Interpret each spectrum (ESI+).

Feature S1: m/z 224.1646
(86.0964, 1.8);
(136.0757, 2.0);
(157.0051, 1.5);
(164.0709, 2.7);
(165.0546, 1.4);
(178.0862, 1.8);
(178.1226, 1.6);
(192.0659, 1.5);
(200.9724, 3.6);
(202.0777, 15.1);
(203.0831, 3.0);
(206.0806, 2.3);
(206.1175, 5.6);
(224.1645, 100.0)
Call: Best ion formula, uncertain: C13H22NO2+. The call may need more than this one scan. It comes off at 2.6 min.

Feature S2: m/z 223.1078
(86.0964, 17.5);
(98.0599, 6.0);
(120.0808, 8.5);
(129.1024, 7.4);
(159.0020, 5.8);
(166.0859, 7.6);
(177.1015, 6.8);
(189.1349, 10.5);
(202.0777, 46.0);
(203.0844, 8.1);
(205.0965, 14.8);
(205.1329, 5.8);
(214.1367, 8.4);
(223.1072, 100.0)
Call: Composition C11H15N2O3+; not identified further. It comes off at 2.6 min.

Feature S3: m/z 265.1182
(164.0741, 5.1);
(202.0777, 33.9);
(203.0853, 9.6);
(203.1184, 7.8) C12H15N2O+ (loss of CH2O3);
(205.0974, 4.2) C11H13N2O2+ (loss of C2H4O2);
(219.1127, 6.0) C12H15N2O2+ (loss of CH2O2);
(221.1282, 8.2) C12H17N2O2+ (loss of CO2);
(230.0809, 5.3) C13H12NO3+ (loss of H2O + NH3);
(233.0915, 5.3) C12H13N2O3+ (loss of CH4O);
(247.1078, 37.3) C13H15N2O3+ (loss of H2O);
(247.1442, 12.9);
(248.0916, 8.4) C13H14NO4+ (loss of NH3);
(248.1286, 5.4);
(265.1183, 100.0) C13H17N2O4+ precursor
Call: Best ion formula, uncertain: C13H17N2O4+. (p = 0.88). It comes off at 2.6 min.

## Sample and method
Listed for the study as a whole: Synechococcus, environmental samples
Instrument: Orbitrap Exploris 480
Sample metadata: method: Pos mode, MS2, Orbitrap Exploris 480, C18; material: DOM extract with medium algal extract (15 ug)
Data set: DOM Interlab Ring Trial LCMS - Lab 26
MassIVE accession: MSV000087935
